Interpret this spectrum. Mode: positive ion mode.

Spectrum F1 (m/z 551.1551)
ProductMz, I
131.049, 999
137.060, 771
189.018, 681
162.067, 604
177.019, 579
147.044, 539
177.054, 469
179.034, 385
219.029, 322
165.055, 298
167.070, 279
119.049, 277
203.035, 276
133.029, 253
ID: No annotation. RT 3.3 min.

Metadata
Organism or sample type: Euphorbiaceae
Acquired on: Q-Exactive Plus
Preparation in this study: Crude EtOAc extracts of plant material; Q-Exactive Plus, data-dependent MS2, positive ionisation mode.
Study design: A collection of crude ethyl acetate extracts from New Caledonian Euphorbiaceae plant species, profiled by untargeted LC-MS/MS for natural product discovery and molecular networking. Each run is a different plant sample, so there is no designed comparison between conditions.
Method: Q-Exactive Plus, ddMS2, positive mode
Setting: New Caledonia
Extract: ethyl acetate
Material: plant crude extract
Title: New Caledonian Euphorbiaceae part1
MassIVE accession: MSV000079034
